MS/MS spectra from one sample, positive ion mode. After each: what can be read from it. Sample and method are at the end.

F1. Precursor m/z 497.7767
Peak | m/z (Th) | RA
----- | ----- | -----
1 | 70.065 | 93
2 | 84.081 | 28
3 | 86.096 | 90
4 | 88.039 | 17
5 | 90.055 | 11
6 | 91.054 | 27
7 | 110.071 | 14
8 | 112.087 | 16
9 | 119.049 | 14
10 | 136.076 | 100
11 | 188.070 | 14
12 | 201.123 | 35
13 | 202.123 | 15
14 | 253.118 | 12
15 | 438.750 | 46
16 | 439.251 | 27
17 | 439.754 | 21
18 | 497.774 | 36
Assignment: By mass alone: 136.076 C8H10NO+, 112.087 C5H10N3+, 110.071 C5H8N3+, 91.054 C7H7+, 90.055 C3H8NO2+, 88.039 C3H6NO2+, 86.096 C5H12N+, 84.081 C5H10N+, 70.065 C4H8N+. Commonly read as 136.076 (tyrosine immonium), 91.054 (benzyl or tropylium), 86.096 (leucine or isoleucine immonium), though other structures fit. Formula: undetermined. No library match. Elutes at 217 s.

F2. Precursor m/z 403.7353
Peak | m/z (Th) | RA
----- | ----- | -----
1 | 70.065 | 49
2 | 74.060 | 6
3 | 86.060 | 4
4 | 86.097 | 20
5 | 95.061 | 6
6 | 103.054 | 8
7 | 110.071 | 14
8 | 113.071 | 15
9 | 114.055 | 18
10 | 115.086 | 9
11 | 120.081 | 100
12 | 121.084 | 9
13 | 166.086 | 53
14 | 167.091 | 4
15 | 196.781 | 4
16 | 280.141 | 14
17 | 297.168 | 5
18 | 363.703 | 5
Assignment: By mass alone: 166.086 C9H12NO2+, 120.081 C8H10N+, 115.086 C5H11N2O+, 114.055 C5H8NO2+, 113.071 C5H9N2O+, 110.071 C5H8N3+, 103.054 C8H7+, 95.061 C5H7N2+, 86.097 C5H12N+, 74.060 C3H8NO+, 70.065 C4H8N+. Commonly read as 120.081 (phenylalanine immonium), 86.097 (leucine or isoleucine immonium), 70.065 (proline immonium), though other structures fit. Formula: undetermined. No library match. Elutes at 217 s.

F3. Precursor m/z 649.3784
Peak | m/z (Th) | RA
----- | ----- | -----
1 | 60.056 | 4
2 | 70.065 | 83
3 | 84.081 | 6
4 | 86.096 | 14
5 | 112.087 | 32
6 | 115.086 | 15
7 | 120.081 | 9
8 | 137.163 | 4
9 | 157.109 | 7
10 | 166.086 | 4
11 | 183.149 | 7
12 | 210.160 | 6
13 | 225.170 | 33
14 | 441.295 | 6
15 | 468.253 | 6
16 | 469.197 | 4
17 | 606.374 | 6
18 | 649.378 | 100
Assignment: By mass alone: 157.109 C6H13N4O+, 120.081 C8H10N+, 115.086 C5H11N2O+, 112.087 C5H10N3+, 86.096 C5H12N+, 84.081 C5H10N+, 70.065 C4H8N+. Commonly read as 86.096 (leucine or isoleucine immonium), 70.065 (proline immonium), though other structures fit. Formula: undetermined. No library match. Elutes at 217 s.

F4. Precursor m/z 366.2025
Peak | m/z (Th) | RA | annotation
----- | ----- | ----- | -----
1 | 72.081 | 7 | C4H10N+
2 | 86.096 | 100 | C5H12N+
3 | 120.081 | 22 | C8H10N+
4 | 135.981 | 9 | 
5 | 136.076 | 18 | C8H10NO+
6 | 157.133 | 53 | C8H17N2O+
7 | 182.082 | 13 | C9H12NO3+
8 | 185.128 | 23 | C9H17N2O2+
9 | 329.045 | 9 | 
Assignment: [M+H]+ of C18H27N3O5; a weak lead is Ala-Ile-Tyr, CCC(C)C(NC(=O)C(C)N)C(=O)NC(Cc1ccc(O)cc1)C(=O)O or something close to it. Likely class: Polypeptides. Elutes at 218 s.
Possible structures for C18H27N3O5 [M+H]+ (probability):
- 17% Ile-Ala-Tyr, CCC(C)C(N)C(=O)NC(C)C(=O)NC(Cc1ccc(O)cc1)C(=O)O
- 10% Ala-Ile-Tyr, CCC(C)C(NC(=O)C(C)N)C(=O)NC(Cc1ccc(O)cc1)C(=O)O
- 6% Leu-Ala-Tyr, CC(C)CC(N)C(=O)NC(C)C(=O)NC(Cc1ccc(O)cc1)C(=O)O
- 67% something else

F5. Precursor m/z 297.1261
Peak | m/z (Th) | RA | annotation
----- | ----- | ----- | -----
1 | 57.034 | 15 | C3H5O+
2 | 58.065 | 38 | C3H8N+
3 | 59.049 | 13 | C3H7O+
4 | 67.054 | 22 | C5H7+
5 | 72.081 | 100 | C4H10N+
6 | 83.049 | 12 | C5H7O+
7 | 84.081 | 17 | C5H10N+
8 | 85.065 | 15 | C5H9O+
9 | 87.044 | 26 | C4H7O2+
10 | 88.076 | 35 | C4H10NO+
11 | 98.096 | 81 | C6H12N+
12 | 113.060 | 26 | C6H9O2+
13 | 116.071 | 82 | C5H10NO2+
14 | 116.107 | 22 | C6H14NO+
15 | 120.081 | 15 | C8H10N+
16 | 158.117 | 71 | C8H16NO2+
17 | 159.121 | 13 | 
18 | 238.172 | 12 | 
Assignment: [M+H]+ of C14H20N2O3S; probably H-Met-Phe-OH, CSCCC(N)C(=O)NC(Cc1ccccc1)C(=O)O or a near isomer. A better scan would help confirm this. Elutes at 218 s.
Possible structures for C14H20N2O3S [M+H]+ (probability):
- 72% H-Met-Phe-OH, CSCCC(N)C(=O)NC(Cc1ccccc1)C(=O)O
- 28% something else

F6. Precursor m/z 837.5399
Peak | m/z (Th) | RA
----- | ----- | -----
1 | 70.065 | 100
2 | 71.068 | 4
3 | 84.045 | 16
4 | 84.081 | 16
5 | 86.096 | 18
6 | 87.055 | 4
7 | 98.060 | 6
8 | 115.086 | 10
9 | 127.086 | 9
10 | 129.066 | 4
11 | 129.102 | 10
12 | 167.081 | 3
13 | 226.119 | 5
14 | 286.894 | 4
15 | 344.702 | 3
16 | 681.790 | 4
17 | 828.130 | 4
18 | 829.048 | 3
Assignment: By mass alone: 129.102 C6H13N2O+, 127.086 C6H11N2O+, 115.086 C5H11N2O+, 98.060 C5H8NO+, 86.096 C5H12N+, 84.081 C5H10N+, 84.045 C4H6NO+, 70.065 C4H8N+. Commonly read as 86.096 (leucine or isoleucine immonium), 84.081 (lysine or pipecolate immonium), 84.045 (glutamate or glutamine fragment), though other structures fit. Formula: undetermined. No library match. Elutes at 219 s.

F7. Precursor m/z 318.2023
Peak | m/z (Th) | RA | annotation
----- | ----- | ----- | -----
1 | 60.045 | 27 | C2H6NO+
2 | 70.029 | 1 | 
3 | 72.081 | 23 | C4H10N+
4 | 86.096 | 81 | C5H12N+
5 | 87.055 | 17 | C3H7N2O+
6 | 114.091 | 4 | 
7 | 118.086 | 5 | C5H12NO2+
8 | 128.107 | 7 | C7H14NO+
9 | 159.113 | 20 | C7H15N2O2+
10 | 173.128 | 100 | C8H17N2O2+
11 | 187.108 | 10 | C8H15N2O3+
12 | 201.123 | 37 | C9H17N2O3+
13 | 231.169 | 2 | 
Assignment: [M+H]+ of C14H27N3O5; a weak lead is Ser-Val-Leu, CC(C)CC(NC(=O)C(NC(=O)C(N)CO)C(C)C)C(=O)O or something close to it. Likely class: Carboxylic acids and derivatives. Elutes at 219 s.
Possible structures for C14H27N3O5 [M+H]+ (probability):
- 20% Ser-Val-Ile, CCC(C)C(NC(=O)C(NC(=O)C(N)CO)C(C)C)C(=O)O
- 15% Ser-Val-Leu, CC(C)CC(NC(=O)C(NC(=O)C(N)CO)C(C)C)C(=O)O
- 7% Ser-Leu-Val, CC(C)CC(NC(=O)C(N)CO)C(=O)NC(C(=O)O)C(C)C
- 58% something else

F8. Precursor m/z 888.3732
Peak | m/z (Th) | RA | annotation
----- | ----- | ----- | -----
1 | 60.045 | 35 | C2H6NO+
2 | 70.065 | 8 | C4H8N+
3 | 86.096 | 19 | C5H12N+
4 | 87.056 | 9 | C3H7N2O+
5 | 115.051 | 21 | C4H7N2O2+
6 | 119.049 | 10 | C8H7O+
7 | 136.076 | 100 | C8H10NO+
8 | 157.061 | 21 | C6H9N2O3+
9 | 174.088 | 10 | C6H12N3O3+
10 | 185.056 | 11 | C7H9N2O4+
11 | 202.082 | 58 | C7H12N3O4+
12 | 248.089 | 7 | C9H10N7O2+
13 | 320.123 | 7 | 
14 | 365.145 | 33 | 
15 | 411.149 | 9 | 
16 | 478.232 | 23 | 
17 | 641.293 | 9 | 
18 | 687.295 | 7 | 
Assignment: C39H54N9O15+; most likely C39H53N9O15 as [M+H]+. No structure assigned. Likely class: Peptidomimetics. Elutes at 219 s.

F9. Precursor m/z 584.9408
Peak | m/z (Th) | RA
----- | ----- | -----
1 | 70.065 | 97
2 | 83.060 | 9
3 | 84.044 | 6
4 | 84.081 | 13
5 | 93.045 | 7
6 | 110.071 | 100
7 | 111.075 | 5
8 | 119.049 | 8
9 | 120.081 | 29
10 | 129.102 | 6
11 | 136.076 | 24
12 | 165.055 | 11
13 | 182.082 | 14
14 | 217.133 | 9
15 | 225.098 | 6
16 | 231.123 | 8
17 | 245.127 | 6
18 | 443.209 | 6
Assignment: By mass alone: 136.076 C8H10NO+, 129.102 C6H13N2O+, 120.081 C8H10N+, 110.071 C5H8N3+, 93.045 C5H5N2+, 84.081 C5H10N+, 84.044 C4H6NO+, 83.060 C4H7N2+, 70.065 C4H8N+. Commonly read as 136.076 (tyrosine immonium), 120.081 (phenylalanine immonium), 110.071 (histidine immonium), though other structures fit. Formula: undetermined. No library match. Elutes at 220 s.

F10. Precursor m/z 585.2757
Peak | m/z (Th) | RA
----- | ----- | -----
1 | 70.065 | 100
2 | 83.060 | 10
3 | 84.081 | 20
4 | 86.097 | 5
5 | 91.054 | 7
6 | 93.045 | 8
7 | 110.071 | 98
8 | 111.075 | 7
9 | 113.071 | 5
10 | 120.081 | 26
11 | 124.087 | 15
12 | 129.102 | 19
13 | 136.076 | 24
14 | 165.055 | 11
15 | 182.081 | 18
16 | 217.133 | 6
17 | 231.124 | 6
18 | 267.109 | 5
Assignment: By mass alone: 136.076 C8H10NO+, 129.102 C6H13N2O+, 124.087 C6H10N3+, 120.081 C8H10N+, 113.071 C5H9N2O+, 110.071 C5H8N3+, 93.045 C5H5N2+, 91.054 C7H7+, 86.097 C5H12N+, 84.081 C5H10N+, 83.060 C4H7N2+, 70.065 C4H8N+. Commonly read as 136.076 (tyrosine immonium), 120.081 (phenylalanine immonium), 110.071 (histidine immonium), though other structures fit. Formula: undetermined. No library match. Elutes at 221 s.

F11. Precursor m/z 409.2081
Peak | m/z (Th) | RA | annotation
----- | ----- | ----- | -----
1 | 85.039 | 20 | C3H5N2O+
2 | 86.096 | 19 | C5H12N+
3 | 87.055 | 9 | C3H7N2O+
4 | 91.054 | 8 | C7H7+
5 | 107.049 | 13 | C7H7O+
6 | 119.049 | 12 | C8H7O+
7 | 121.065 | 6 | C8H9O+
8 | 132.102 | 7 | C6H14NO2+
9 | 136.076 | 100 | C8H10NO+
10 | 146.060 | 30 | C9H8NO+
11 | 160.075 | 4 | C10H10NO+
12 | 188.070 | 10 | C11H10NO2+
13 | 191.082 | 5 | C10H11N2O2+
14 | 205.097 | 6 | C11H13N2O2+
15 | 233.093 | 13 | C12H13N2O3+
16 | 250.118 | 77 | C12H16N3O3+
17 | 278.113 | 23 | C13H16N3O4+
18 | 295.165 | 5 | C15H23N2O4+
Assignment: [M+H]+ of C19H28N4O6; a weak lead is Asn-Tyr-Ile, CCC(C)C(NC(=O)C(Cc1ccc(O)cc1)NC(=O)C(N)CC(N)=O)C(=O)O or something close to it. Likely class: Polypeptides. Elutes at 221 s.
Possible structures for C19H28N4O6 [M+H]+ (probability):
- 7% Asn-Tyr-Leu, CC(C)CC(NC(=O)C(Cc1ccc(O)cc1)NC(=O)C(N)CC(N)=O)C(=O)O
- 4% Asn-Tyr-Ile, CCC(C)C(NC(=O)C(Cc1ccc(O)cc1)NC(=O)C(N)CC(N)=O)C(=O)O
- 89% something else

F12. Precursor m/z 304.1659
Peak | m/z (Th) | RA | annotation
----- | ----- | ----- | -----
1 | 55.054 | 9 | C4H7+
2 | 72.081 | 100 | C4H10N+
3 | 98.060 | 4 | 
4 | 113.060 | 11 | C6H9O2+
5 | 116.070 | 8 | C5H10NO2+
6 | 118.065 | 9 | C8H8N+
7 | 130.065 | 22 | C9H8N+
8 | 132.081 | 47 | C9H10N+
9 | 142.065 | 8 | C10H8N+
10 | 144.081 | 30 | C10H10N+
11 | 146.060 | 21 | C9H8NO+
12 | 159.092 | 86 | C10H11N2+
13 | 170.060 | 15 | C11H8NO+
14 | 188.071 | 46 | C11H10NO2+
15 | 202.945 | 4 | 
16 | 205.097 | 41 | C11H13N2O2+ (loss of C5H9NO)
17 | 287.139 | 46 | C16H19N2O3+ (loss of NH3)
18 | 304.165 | 24 | precursor
Assignment: [M+H]+ of C16H21N3O3; probably Val-trp, CC(C)C(N)C(=O)NC(Cc1c[nH]c2ccccc12)C(=O)O or a near isomer. Likely class: Carboxylic acids and derivatives. Elutes at 222 s.
Possible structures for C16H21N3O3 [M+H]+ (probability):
- 73% Val-trp, CC(C)C(N)C(=O)NC(Cc1c[nH]c2ccccc12)C(=O)O
- 4% tryptophylvaline, CC(C)C(NC(=O)C(N)Cc1c[nH]c2ccccc12)C(=O)O
- 3% 2-(2-aminopentanoylamino)-3-(1H-indol-3-yl)propanoic acid, CCCC(N)C(=O)NC(Cc1c[nH]c2ccccc12)C(=O)O
- 20% something else

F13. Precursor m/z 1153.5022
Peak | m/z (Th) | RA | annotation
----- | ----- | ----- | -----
1 | 60.045 | 24 | C2H6NO+
2 | 72.081 | 48 | C4H10N+
3 | 83.060 | 11 | C4H7N2+
4 | 84.044 | 40 | C4H6NO+
5 | 86.096 | 100 | C5H12N+
6 | 88.039 | 16 | C3H6NO2+
7 | 102.055 | 17 | C4H8NO2+
8 | 115.050 | 19 | C4H7N2O2+
9 | 120.081 | 20 | C8H10N+
10 | 129.066 | 12 | C5H9N2O2+
11 | 157.061 | 25 | C6H9N2O3+
12 | 173.056 | 19 | 
13 | 175.071 | 12 | C6H11N2O4+
14 | 185.056 | 12 | C7H9N2O4+
15 | 185.165 | 22 | C10H21N2O+
16 | 203.066 | 22 | C7H11N2O5+
17 | 217.082 | 11 | C8H13N2O5+
18 | 230.077 | 14 | C8H12N3O5+
Assignment: Best ion formula, uncertain: C48H73N12O21+. Elutes at 224 s.

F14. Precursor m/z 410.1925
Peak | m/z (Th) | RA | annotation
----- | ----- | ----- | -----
1 | 70.065 | 5 | C4H8N+
2 | 86.096 | 17 | C5H12N+
3 | 88.027 | 2 | 
4 | 88.039 | 3 | 
5 | 91.054 | 14 | C7H7+
6 | 119.049 | 14 | C8H7O+
7 | 120.081 | 4 | C8H10N+
8 | 136.076 | 100 | C8H10NO+
9 | 146.060 | 6 | C9H8NO+
10 | 147.044 | 4 | C9H7O2+
11 | 188.071 | 4 | C11H10NO2+
12 | 201.124 | 3 | 
13 | 206.081 | 3 | 
14 | 233.092 | 7 | C12H13N2O3+
15 | 247.128 | 8 | C10H19N2O5+
16 | 251.102 | 26 | C12H15N2O4+
17 | 279.098 | 23 | C13H15N2O5+
18 | 309.351 | 3 | 
Assignment: [M+H]+ of C19H27N3O7; a weak lead is Tyr-Ile-Asp, CCC(C)C(NC(=O)C(N)Cc1ccc(O)cc1)C(=O)NC(CC(=O)O)C(=O)O or something close to it. Elutes at 225 s.

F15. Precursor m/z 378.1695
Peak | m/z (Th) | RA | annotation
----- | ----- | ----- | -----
1 | 56.050 | 7 | C3H6N+
2 | 61.011 | 6 | C2H5S+
3 | 72.081 | 5 | C4H10N+
4 | 86.096 | 83 | C5H12N+
5 | 88.039 | 13 | C3H6NO2+
6 | 96.081 | 5 | C6H10N+
7 | 100.039 | 6 | C4H6NO2+
8 | 104.053 | 18 | C4H10NS+
9 | 129.054 | 5 | C6H9O3+
10 | 133.032 | 15 | C5H9O2S+
11 | 138.091 | 6 | C8H12NO+
12 | 141.102 | 19 | C7H13N2O+
13 | 150.058 | 28 | C5H12NO2S+
14 | 156.102 | 9 | C8H14NO2+
15 | 183.113 | 12 | C9H15N2O2+
16 | 184.098 | 5 | C9H14NO3+
17 | 201.123 | 100 | C9H17N2O3+
18 | 229.118 | 31 | C10H17N2O4+
Assignment: [M+H]+ of C15H27N3O6S; a weak lead is Asp-Leu-Met, CSCCC(NC(=O)C(CC(C)C)NC(=O)C(N)CC(=O)O)C(=O)O or something close to it. Likely class: Polypeptides. Elutes at 225 s.
Possible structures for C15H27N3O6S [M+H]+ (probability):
- 18% Asp-Leu-Met, CSCCC(NC(=O)C(CC(C)C)NC(=O)C(N)CC(=O)O)C(=O)O
- 5% Asp-Ile-Met, CCC(C)C(NC(=O)C(N)CC(=O)O)C(=O)NC(CCSC)C(=O)O
- 77% something else

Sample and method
Sample origin: Homo sapiens
Mass spectrometer: Q Exactive
Run details: clinical group: cystic fibrosis
Project: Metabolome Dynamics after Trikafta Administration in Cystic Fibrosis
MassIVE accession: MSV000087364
